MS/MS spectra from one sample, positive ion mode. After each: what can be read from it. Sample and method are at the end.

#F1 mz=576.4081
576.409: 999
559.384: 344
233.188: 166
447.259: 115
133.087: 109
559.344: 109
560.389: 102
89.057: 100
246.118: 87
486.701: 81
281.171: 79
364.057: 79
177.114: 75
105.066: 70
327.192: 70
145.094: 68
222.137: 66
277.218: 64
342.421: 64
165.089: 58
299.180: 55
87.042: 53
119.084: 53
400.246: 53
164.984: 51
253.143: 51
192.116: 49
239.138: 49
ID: Ion formula C30H58NO9+; adduct and structure open. This scan alone may not settle the call. RT = 444 s

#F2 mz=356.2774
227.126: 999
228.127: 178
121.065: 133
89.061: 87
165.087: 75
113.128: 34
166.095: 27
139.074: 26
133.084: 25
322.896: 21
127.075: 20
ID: [M+NH4]+ of C20H34O4; best candidate, uncertain: CC(C)(C)CC(C)(C)c1ccc(OCCOCCOCCO)cc1. This scan alone may not settle the call. RT = 448 s.
Peak assignments: 121.065 = C8H9O+; 227.126 = C12H19O4+
Chance of each structure for C20H34O4 [M+NH4]+: CC(C)(C)CC(C)(C)c1ccc(OCCOCCOCCO)cc1 0.58; CCCCCC(C)(C)c1ccc(OCCOCCOCCO)cc1 0.03; other 0.39

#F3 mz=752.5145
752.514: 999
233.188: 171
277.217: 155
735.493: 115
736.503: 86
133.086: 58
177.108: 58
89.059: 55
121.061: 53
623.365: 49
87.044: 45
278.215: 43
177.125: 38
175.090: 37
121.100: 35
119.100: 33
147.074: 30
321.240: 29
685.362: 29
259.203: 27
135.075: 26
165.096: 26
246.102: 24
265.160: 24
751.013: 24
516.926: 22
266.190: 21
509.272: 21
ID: Ion formula probably C38H74NO13+. RT = 449 s.
Peak assignments: 87.044 = C4H7O2+; 89.059 = C4H9O2+; 121.100 = C9H13+; 133.086 = C6H13O3+; 233.188 = C16H25O+; 259.203 = C18H27O+; 265.160 = C19H21O+; 266.190 = C19H24N+; 277.217 = C18H29O2+; 321.240 = C20H33O3+; 623.365 = C30H55O13+; 735.493 = C38H71O13+ (loss of NH3); 752.514 = precursor
Chance of each structure for C38H70O13 [M+NH4]+: CCCCCCCCc1ccc(OCCOCCOCCOCCOCCOCCOCCOCCOCCOCCOCCOCCO)cc1 0.07; CC(C)(C)CC(C)(C)c1ccc(OCCOCCOCCOCCOCCOCCOCCOCCOCCOCCOCCOCCO)cc1 0.04; other 0.89

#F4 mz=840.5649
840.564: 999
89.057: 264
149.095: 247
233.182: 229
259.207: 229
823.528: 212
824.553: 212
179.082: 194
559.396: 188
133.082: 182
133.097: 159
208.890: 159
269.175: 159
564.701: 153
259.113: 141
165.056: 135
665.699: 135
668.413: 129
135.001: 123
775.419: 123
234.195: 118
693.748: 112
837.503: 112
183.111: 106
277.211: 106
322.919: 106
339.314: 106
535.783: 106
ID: Ion formula C42H82NO15+; adduct and structure open. This scan alone may not settle the call. RT = 445 s

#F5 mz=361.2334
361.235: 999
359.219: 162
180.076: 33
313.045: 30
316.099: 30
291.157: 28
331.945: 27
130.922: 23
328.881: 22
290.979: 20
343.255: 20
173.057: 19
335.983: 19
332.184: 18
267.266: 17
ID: Ion formula probably C20H34NaO4+. This scan alone may not settle the call. RT = 432 s

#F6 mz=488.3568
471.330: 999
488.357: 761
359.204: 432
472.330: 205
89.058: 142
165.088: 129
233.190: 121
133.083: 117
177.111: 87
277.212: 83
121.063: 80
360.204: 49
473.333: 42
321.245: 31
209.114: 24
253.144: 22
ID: Likely CC(C)(C)CC(C)(C)c1ccc(OCCOCCOCCOCCOCCOCCO)cc1 (C26H46O7, [M+NH4]+). RT = 455 s.
Peak assignments: 233.190 = C16H25O+; 359.204 = C18H31O7+; 360.204 = C17H30NO7+; 471.330 = C26H47O7+ (loss of NH3); 488.357 = precursor
Chance of each structure for C26H46O7 [M+NH4]+: CC(C)(C)CC(C)(C)c1ccc(OCCOCCOCCOCCOCCOCCO)cc1 0.77; other 0.23

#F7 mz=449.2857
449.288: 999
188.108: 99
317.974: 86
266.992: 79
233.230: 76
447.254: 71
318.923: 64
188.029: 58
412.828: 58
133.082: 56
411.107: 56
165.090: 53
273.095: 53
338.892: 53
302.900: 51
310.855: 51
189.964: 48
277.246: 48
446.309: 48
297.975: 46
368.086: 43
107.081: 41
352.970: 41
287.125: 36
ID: Ion formula C24H42NaO6+; adduct and structure open. This ion alone may not settle the call. RT = 436 s

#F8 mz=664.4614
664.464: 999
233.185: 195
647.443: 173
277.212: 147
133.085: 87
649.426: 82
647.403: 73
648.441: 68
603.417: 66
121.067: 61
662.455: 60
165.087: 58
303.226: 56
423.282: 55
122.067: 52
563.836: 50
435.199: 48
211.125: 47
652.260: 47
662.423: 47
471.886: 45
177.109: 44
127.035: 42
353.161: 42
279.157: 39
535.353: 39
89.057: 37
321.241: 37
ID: Ion formula probably C34H66NO11+. This scan alone may not settle the call. RT = 446 s

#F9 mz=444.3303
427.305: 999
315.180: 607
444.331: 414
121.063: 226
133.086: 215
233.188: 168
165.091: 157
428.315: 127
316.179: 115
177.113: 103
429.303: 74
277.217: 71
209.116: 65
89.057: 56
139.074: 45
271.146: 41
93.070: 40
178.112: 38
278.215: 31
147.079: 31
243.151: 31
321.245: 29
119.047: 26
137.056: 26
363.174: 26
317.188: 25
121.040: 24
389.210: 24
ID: Likely CC(C)(C)CC(C)(C)c1ccc(OCCOCCOCCOCCOCCO)cc1 (C24H42O6, [M+NH4]+). RT = 457 s.
Peak assignments: 93.070 = C7H9+; 121.063 = C8H9O+; 139.074 = C8H11O2+; 165.091 = C10H13O2+; 209.116 = C12H17O3+; 233.188 = C16H25O+; 315.180 = C16H27O6+; 427.305 = C24H43O6+ (loss of NH3); 444.331 = precursor
Chance of each structure for C24H42O6 [M+NH4]+: CC(C)(C)CC(C)(C)c1ccc(OCCOCCOCCOCCOCCO)cc1 0.73; CCCCCC(C)(C)c1ccc(OCCOCCOCCOCCOCCO)cc1 0.05; other 0.22

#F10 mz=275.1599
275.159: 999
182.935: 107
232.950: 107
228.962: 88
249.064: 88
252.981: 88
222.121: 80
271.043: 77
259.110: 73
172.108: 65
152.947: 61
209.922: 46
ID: Ion formula C15H24NaO3+; adduct and structure open. This ion alone may not settle the call. RT = 428 s

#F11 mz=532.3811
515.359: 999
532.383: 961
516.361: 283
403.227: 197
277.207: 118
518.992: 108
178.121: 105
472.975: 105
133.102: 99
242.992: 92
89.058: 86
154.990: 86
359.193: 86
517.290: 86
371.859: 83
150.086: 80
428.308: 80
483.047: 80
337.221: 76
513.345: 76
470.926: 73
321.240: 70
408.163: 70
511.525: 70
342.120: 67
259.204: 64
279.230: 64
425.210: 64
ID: [M+NH4]+ of C28H50O8; best candidate, uncertain: CC(C)(C)CC(C)(C)c1ccc(OCCOCCOCCOCCOCCOCCOCCO)cc1. This scan alone may not settle the call. RT = 435 s.
Peak assignments: 133.102 = C10H13+; 178.121 = C11H16NO+; 259.204 = C18H27O+; 279.230 = C18H31O2+; 337.221 = C16H33O7+; 403.227 = C20H35O8+; 515.359 = C28H51O8+ (loss of NH3); 532.383 = precursor
Chance of each structure for C28H50O8 [M+NH4]+: CC(C)(C)CC(C)(C)c1ccc(OCCOCCOCCOCCOCCOCCOCCO)cc1 0.58; CCCCCC(C)(C)c1ccc(OCCOCCOCCOCCOCCOCCOCCO)cc1 0.03; other 0.39

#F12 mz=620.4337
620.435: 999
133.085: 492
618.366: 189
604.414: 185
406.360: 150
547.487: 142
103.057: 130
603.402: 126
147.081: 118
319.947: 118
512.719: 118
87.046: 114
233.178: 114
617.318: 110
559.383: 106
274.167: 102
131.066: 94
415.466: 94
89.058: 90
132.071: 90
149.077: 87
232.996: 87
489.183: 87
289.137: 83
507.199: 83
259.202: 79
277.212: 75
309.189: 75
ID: Ion formula probably C32H62NO10+. This scan alone may not settle the call. RT = 428 s

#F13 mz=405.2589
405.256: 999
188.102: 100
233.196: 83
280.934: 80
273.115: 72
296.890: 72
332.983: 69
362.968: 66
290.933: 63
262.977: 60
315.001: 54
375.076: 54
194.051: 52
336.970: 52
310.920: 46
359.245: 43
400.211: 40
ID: Ion formula probably C22H38NaO5+. This ion alone may not settle the call. RT = 438 s

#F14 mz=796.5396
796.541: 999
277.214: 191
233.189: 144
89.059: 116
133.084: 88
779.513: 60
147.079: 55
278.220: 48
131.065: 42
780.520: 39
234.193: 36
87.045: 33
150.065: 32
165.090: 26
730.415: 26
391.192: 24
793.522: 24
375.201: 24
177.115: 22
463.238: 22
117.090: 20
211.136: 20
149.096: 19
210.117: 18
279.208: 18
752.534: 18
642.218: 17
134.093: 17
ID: [M+NH4]+ of C40H74O14; a weak lead is Triton X-100.13, CC(C)(C)CC(C)(C)c1ccc(OCCOCCOCCOCCOCCOCCOCCOCCOCCOCCOCCOCCOCCO)cc1 or something close to it. This scan alone may not settle the call. RT = 449 s.
Peak assignments: 89.059 = C4H9O2+; 117.090 = C6H13O2+; 133.084 = C6H13O3+; 147.079 = C10H11O+; 149.096 = C10H13O+; 165.090 = C10H13O2+; 233.189 = C16H25O+; 277.214 = C18H29O2+; 279.208 = C21H27+; 375.201 = C18H31O8+; 463.238 = C18H39O13+; 779.513 = C40H75O14+ (loss of NH3); 796.541 = precursor
Chance of each structure for C40H74O14 [M+NH4]+: Triton X-100.13, CC(C)(C)CC(C)(C)c1ccc(OCCOCCOCCOCCOCCOCCOCCOCCOCCOCCOCCOCCOCCO)cc1 0.30; CCCCCCCCc1ccc(OCCOCCOCCOCCOCCOCCOCCOCCOCCOCCOCCOCCOCCO)cc1 0.12; other 0.58

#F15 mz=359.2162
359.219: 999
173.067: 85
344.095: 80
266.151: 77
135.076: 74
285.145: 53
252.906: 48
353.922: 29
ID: Ion formula probably C20H32NaO4+. This scan alone may not settle the call. RT = 431 s

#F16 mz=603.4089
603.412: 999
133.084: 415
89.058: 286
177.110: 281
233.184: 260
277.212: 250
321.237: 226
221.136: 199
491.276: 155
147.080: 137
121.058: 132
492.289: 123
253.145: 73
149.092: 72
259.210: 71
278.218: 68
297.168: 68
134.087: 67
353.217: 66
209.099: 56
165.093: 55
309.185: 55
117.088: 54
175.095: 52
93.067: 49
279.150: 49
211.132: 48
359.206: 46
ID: Ion C32H59O10+, likely [M+H]+ of C32H58O10; structure open. This scan alone may not settle the call. RT = 455 s.
Peak assignments: 89.058 = C4H9O2+; 133.084 = C6H13O3+; 147.080 = C10H11O+; 175.095 = C8H15O4+; 177.110 = C8H17O4+; 211.132 = C12H19O3+; 221.136 = C10H21O5+; 253.145 = C14H21O4+; 277.212 = C18H29O2+; 297.168 = C16H25O5+; 309.185 = C21H25O2+; 353.217 = C16H33O8+; 359.206 = C18H31O7+; 603.412 = precursor
Chance of each structure for C32H58O10 [M+H]+: Igepal CA, CC(C)(C)CC(C)(C)c1ccc(OCCOCCOCCOCCOCCOCCOCCOCCOCCO)cc1 0.21; other 0.79

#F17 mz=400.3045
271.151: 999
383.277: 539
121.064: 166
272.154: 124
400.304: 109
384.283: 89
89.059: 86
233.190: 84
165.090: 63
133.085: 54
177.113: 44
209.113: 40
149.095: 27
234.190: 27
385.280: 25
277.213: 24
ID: [M+NH4]+ of C22H38O5; best candidate, uncertain: Triton X-45(n=4), CC(C)(C)CC(C)(C)c1ccc(OCCOCCOCCOCCO)cc1. RT = 450 s.
Peak assignments: 121.064 = C8H9O+; 165.090 = C10H13O2+; 271.151 = C14H23O5+; 383.277 = C22H39O5+ (loss of NH3); 400.304 = precursor
Chance of each structure for C22H38O5 [M+NH4]+: Triton X-45(n=4), CC(C)(C)CC(C)(C)c1ccc(OCCOCCOCCOCCO)cc1 0.68; CCCCCC(C)(C)c1ccc(OCCOCCOCCOCCO)cc1 0.03; other 0.29

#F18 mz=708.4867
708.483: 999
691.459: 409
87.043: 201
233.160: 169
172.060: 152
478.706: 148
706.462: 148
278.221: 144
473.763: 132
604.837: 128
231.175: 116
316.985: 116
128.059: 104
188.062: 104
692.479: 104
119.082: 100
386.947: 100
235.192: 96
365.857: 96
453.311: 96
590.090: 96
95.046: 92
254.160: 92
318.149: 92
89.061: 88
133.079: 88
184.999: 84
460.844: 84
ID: Ion formula C36H70NO12+; adduct and structure open. This scan alone may not settle the call. RT = 439 s

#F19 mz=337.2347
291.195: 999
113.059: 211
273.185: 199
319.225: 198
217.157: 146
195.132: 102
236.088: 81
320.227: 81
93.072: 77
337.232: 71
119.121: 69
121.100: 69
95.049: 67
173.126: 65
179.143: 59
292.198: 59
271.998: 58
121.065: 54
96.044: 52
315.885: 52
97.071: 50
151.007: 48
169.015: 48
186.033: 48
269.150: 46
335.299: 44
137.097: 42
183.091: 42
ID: Ion formula probably C20H33O4+. RT = 431 s.
Peak assignments: 95.049 = C6H7O+; 113.059 = C6H9O2+; 121.065 = C8H9O+; 121.100 = C9H13+; 137.097 = C9H13O+; 179.143 = C12H19O+; 217.157 = C15H21O+; 273.185 = C18H25O2+ (loss of C2H8O2); 291.195 = C18H27O3+ (loss of C2H6O); 319.225 = C20H31O3+ (loss of H2O); 337.232 = precursor

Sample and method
Organism: Citrus sinensis
Instrument: maXis 4G
Study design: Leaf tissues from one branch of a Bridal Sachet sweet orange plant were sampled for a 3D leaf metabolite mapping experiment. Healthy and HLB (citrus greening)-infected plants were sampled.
Material: leaf
Extract: ethanol (100%)
Title: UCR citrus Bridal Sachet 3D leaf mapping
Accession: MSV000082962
